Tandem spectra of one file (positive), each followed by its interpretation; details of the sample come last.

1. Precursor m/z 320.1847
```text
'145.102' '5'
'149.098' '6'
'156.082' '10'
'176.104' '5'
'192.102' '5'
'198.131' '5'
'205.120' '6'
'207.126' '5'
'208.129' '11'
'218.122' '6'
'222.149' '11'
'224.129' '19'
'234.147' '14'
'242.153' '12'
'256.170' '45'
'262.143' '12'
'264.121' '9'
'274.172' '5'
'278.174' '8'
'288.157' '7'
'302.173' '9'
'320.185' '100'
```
Tentative composition C18H26NO4+. It comes off at 60 s.
Possible structures for C18H25NO4 [M+H]+ (probability): 14% Camporidine B, CCCCCCC1CN(O)C2C=CC(=CC=CC(=O)O)C23OC13 | 14% CC1=CC2(CCCCN3C(C4CC(C)C(=O)O4)CCC32)OC1=O | 72% something else
Peaks: 320.185 = C18H26NO4+ precursor | 302.173 = C18H24NO3+ | 288.157 = C17H22NO3+ | 278.174 = C16H24NO3+ | 264.121 = C14H18NO4+ | 262.143 = C15H20NO3+ | 256.170 = C17H22NO+ | 242.153 = C16H20NO+ | 234.147 = C14H20NO2+ | 222.149 = C13H20NO2+ | 207.126 = C12H17NO2+• | 192.102 = C11H14NO2+

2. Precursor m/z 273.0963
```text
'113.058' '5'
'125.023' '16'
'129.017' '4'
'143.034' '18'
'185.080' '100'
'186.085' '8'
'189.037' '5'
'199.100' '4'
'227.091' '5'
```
Small ions: 125.023 C6H5O3+. Tentative formulas, best first: C13H13N4O3+ (80% of fragment height). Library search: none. It comes off at 70 s.

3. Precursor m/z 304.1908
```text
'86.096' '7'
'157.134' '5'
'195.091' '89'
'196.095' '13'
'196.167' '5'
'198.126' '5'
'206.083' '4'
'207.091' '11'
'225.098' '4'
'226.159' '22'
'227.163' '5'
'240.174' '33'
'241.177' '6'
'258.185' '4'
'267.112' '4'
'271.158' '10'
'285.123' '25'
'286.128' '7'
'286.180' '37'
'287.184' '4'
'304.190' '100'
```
Tentative composition C18H26NO3+. It comes off at 144 s.

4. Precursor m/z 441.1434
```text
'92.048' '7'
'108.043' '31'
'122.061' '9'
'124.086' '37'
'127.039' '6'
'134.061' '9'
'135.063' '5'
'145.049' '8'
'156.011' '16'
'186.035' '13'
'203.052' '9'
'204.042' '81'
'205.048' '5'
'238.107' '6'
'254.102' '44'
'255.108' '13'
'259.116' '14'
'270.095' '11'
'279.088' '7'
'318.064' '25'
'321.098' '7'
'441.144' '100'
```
Likely Cc1cc(C)nc(NS(=O)(=O)c2ccc(NC3OC(CO)C(O)C(O)C3O)cc2)n1 (C18H24N4O7S, [M+H]+). Likely class: Benzene and substituted derivatives. It comes off at 67 s.
Possible structures for C18H24N4O7S [M+H]+ (probability): 74% Cc1cc(C)nc(NS(=O)(=O)c2ccc(NC3OC(CO)C(O)C(O)C3O)cc2)n1 | 26% something else
Peaks: 441.144 = C18H25N4O7S+ precursor | 318.064 = C12H16NO7S+ | 270.095 = C12H16NO6+ | 254.102 = C12H16NO5+ | 238.107 = C12H16NO4+ | 203.052 = C12H11OS+ | 156.011 = C6H6NO2S+ | 145.049 = C6H9O4+ | 127.039 = C6H7O3+ | 124.086 = C6H10N3+ | 108.043 = C6H6NO+ | 92.048 = C6H6N+

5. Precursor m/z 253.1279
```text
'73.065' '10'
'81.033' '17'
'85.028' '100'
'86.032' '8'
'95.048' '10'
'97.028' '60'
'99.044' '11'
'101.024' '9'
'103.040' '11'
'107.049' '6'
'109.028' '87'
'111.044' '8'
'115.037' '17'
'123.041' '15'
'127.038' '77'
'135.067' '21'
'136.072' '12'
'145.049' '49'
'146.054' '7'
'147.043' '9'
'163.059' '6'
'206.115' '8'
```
Ion C10H21O7+, likely [M+H]+ of C10H20O7; structure open. It comes off at 27 s.
Peaks: 163.059 = C6H11O5+ | 127.038 = C6H7O3+ | 111.044 = C6H7O2+ | 109.028 = C6H5O2+ | 107.049 = C7H7O+ | 101.024 = C4H5O3+ | 99.044 = C5H7O2+ | 97.028 = C5H5O2+ | 85.028 = C4H5O2+ | 81.033 = C5H5O+ | 73.065 = C4H9O+

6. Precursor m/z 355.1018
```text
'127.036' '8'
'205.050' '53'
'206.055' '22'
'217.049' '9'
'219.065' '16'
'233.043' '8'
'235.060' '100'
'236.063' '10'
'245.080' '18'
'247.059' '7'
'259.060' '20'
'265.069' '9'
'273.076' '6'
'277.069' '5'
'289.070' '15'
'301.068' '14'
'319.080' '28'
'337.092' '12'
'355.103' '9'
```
[M+H]+ of C16H18O9; a weak lead is Biflorin, Cc1cc(=O)c2c(O)c(C3OC(CO)C(O)C(O)C3O)c(O)cc2o1 or something close to it. It comes off at 116 s.
Possible structures for C16H18O9 [M+H]+ (probability): 24% Biflorin, Cc1cc(=O)c2c(O)c(C3OC(CO)C(O)C(O)C3O)c(O)cc2o1 | 21% Isobiflorin, Cc1cc(=O)c2c(O)cc(O)c(C3OC(CO)C(O)C(O)C3O)c2o1 | 55% something else
Peaks: 355.103 = C16H19O9+ precursor | 337.092 = C16H17O8+ | 319.080 = C16H15O7+ | 301.068 = C16H13O6+ | 289.070 = C15H13O6+ | 277.069 = C14H13O6+ | 265.069 = C13H13O6+ | 259.060 = C14H11O5+ | 247.059 = C13H11O5+ | 245.080 = C14H13O4+ | 235.060 = C12H11O5+ | 233.043 = C12H9O5+ | 219.065 = C12H11O4+ | 217.049 = C12H9O4+ | 205.050 = C11H9O4+

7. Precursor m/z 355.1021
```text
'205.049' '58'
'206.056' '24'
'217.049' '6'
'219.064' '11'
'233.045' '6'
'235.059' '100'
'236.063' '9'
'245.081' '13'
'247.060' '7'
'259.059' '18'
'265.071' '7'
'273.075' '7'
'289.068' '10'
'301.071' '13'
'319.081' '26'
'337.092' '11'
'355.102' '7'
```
[M+H]+ of C16H18O9; a weak lead is Biflorin, Cc1cc(=O)c2c(O)c(C3OC(CO)C(O)C(O)C3O)c(O)cc2o1 or something close to it. It comes off at 119 s.
Possible structures for C16H18O9 [M+H]+ (probability): 24% Biflorin, Cc1cc(=O)c2c(O)c(C3OC(CO)C(O)C(O)C3O)c(O)cc2o1 | 21% Isobiflorin, Cc1cc(=O)c2c(O)cc(O)c(C3OC(CO)C(O)C(O)C3O)c2o1 | 55% something else
Peaks: 355.102 = C16H19O9+ precursor | 337.092 = C16H17O8+ | 319.081 = C16H15O7+ | 301.071 = C16H13O6+ | 289.068 = C15H13O6+ | 273.075 = C15H13O5+ | 265.071 = C13H13O6+ | 259.059 = C14H11O5+ | 247.060 = C13H11O5+ | 245.081 = C14H13O4+ | 235.059 = C12H11O5+ | 233.045 = C12H9O5+ | 219.064 = C12H11O4+ | 217.049 = C12H9O4+ | 206.056 = C11H10O4+• | 205.049 = C11H9O4+

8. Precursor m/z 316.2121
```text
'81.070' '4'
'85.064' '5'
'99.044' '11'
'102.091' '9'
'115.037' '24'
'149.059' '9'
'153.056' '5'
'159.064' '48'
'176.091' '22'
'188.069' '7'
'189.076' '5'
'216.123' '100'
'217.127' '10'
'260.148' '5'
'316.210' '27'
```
Tentatively COC(=O)CCC(=O)OCCN1C(C)(C)CC(O)CC1(C)C (C16H29NO5, [M+H]+). It comes off at 97 s.
Possible structures for C16H29NO5 [M+H]+ (probability): 64% COC(=O)CCC(=O)OCCN1C(C)(C)CC(O)CC1(C)C | 6% C=C(CC(=O)OC)OOCCN1C(C)(C)CC(O)CC1(C)C | 3% COC(=O)CCC(=O)OCCN1C(C)(C)CCC(O)C1(C)C | 27% something else
Peaks: 316.210 = C16H30NO5+ precursor | 260.148 = C12H22NO5+ | 216.123 = C10H18NO4+ | 189.076 = C8H13O5+ | 176.091 = C7H14NO4+ | 159.064 = C7H11O4+ | 149.059 = C9H9O2+ | 102.091 = C5H12NO+ | 99.044 = C5H7O2+ | 85.064 = C5H9O+ | 81.070 = C6H9+

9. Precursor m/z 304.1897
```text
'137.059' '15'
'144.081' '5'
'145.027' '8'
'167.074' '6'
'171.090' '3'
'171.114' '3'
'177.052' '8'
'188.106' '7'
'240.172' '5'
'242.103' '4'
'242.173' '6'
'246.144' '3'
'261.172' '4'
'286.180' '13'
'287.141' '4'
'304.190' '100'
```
Mass differences fit CH2O2 + H2O to 240.172. Tentative formulas, best first: C18H26NO3+ (60% of fragment height). If right, neutral C18H25NO3, [M+H]+. If C18H26NO3+: assigned ions: 286.180 C18H24NO2+, 188.106 C12H14NO+, 145.027 C9H5O2+, 144.081 C10H10N+, 137.059 C8H9O2+. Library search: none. It comes off at 128 s.

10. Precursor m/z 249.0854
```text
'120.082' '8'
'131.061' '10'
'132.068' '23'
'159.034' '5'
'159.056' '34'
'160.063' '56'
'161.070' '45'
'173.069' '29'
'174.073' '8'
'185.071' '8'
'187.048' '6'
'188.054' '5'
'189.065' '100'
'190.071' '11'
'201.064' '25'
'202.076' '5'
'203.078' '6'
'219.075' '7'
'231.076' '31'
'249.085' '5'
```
Tentative composition C12H13N2O4+. It comes off at 100 s.
Peaks: 249.085 = C12H13N2O4+ precursor | 231.076 = C12H11N2O3+ | 219.075 = C11H11N2O3+ | 201.064 = C11H9N2O2+ | 189.065 = C10H9N2O2+ | 185.071 = C11H9N2O+ | 173.069 = C10H9N2O+ | 161.070 = C9H9N2O+ | 160.063 = C9H8N2O+• | 132.068 = C8H8N2+•

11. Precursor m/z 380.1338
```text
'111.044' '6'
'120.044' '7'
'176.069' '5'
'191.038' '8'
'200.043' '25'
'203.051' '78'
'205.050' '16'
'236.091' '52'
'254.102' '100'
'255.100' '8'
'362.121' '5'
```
Tentative composition C18H22NO8+. It comes off at 61 s.
Peaks: 362.121 = C18H20NO7+ | 255.100 = C16H15O3+ | 254.102 = C12H16NO5+ | 236.091 = C12H14NO4+ | 205.050 = C11H9O4+ | 176.069 = C10H10NO2+ | 120.044 = C7H6NO+ | 111.044 = C6H7O2+

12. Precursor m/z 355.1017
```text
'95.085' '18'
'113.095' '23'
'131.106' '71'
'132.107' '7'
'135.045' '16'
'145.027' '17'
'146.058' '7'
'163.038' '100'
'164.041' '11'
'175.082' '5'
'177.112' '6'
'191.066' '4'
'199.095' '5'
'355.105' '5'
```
Likely Chlorogenic Acid, O=C(C=Cc1ccc(O)c(O)c1)OC1CC(O)(C(=O)O)CC(O)C1O or a close isomer (C16H18O9, [M+H]+). It comes off at 135 s.
Possible structures for C16H18O9 [M+H]+ (probability): 47% Chlorogenic Acid, O=C(C=Cc1ccc(O)c(O)c1)OC1CC(O)(C(=O)O)CC(O)C1O | 20% 1-Caffeoylquinic acid, O=C(C=Cc1ccc(O)c(O)c1)OC1(C(=O)O)CC(O)C(O)C(O)C1 | 9% Cryptochlorogenic acid, O=C(C=Cc1ccc(O)c(O)c1)OC1C(O)CC(O)(C(=O)O)CC1O | 4% O=C(C=Cc1ccc(O)c(O)c1)OC(=O)C1(O)CC(O)C(O)C(O)C1 | 20% something else
Peaks: 199.095 = C10H15O4+ | 163.038 = C9H7O3+ | 145.027 = C9H5O2+ | 113.095 = C7H13O+ | 95.085 = C7H11+

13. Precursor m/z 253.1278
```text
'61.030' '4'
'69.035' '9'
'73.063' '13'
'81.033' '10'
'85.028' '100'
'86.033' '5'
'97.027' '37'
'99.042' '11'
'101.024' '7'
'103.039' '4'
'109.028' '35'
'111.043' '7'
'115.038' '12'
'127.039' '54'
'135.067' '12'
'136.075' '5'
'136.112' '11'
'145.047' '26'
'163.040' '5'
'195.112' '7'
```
Ion C10H21O7+, likely [M+H]+ of C10H20O7; structure open. A better scan would help confirm this. It comes off at 24 s.
Peaks: 127.039 = C6H7O3+ | 115.038 = C5H7O3+ | 111.043 = C6H7O2+ | 109.028 = C6H5O2+ | 103.039 = C4H7O3+ | 101.024 = C4H5O3+ | 85.028 = C4H5O2+ | 81.033 = C5H5O+

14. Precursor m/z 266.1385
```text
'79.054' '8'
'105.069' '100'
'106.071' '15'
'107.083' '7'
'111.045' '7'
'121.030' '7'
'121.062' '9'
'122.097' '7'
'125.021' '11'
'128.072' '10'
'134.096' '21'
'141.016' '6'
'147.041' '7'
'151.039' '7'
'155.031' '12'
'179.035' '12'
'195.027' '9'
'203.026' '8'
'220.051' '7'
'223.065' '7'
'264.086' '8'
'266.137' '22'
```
Tentative composition C14H20NO4+. It comes off at 46 s.
Peaks: 266.137 = C14H20NO4+ precursor | 134.096 = C9H12N+ | 122.097 = C8H12N+ | 105.069 = C8H9+ | 79.054 = C6H7+

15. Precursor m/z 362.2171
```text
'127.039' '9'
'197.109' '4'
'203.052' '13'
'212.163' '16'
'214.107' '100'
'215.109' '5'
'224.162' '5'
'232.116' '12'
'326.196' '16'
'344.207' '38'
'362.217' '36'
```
Mass differences fit 2 H2O to 326.196. Small ions: 127.039 C6H7O3+. No formula scored well. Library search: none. It comes off at 92 s.

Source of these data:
Source given for the study: food metagenome
Mass spectrometer: maXis
Preparation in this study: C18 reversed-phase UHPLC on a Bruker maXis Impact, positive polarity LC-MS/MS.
Material: Raw Honey
Method: maXis Impact C18 RP-UHPLC positive mode
Setting: food
Title: GFOP CMI workshop test data
Repository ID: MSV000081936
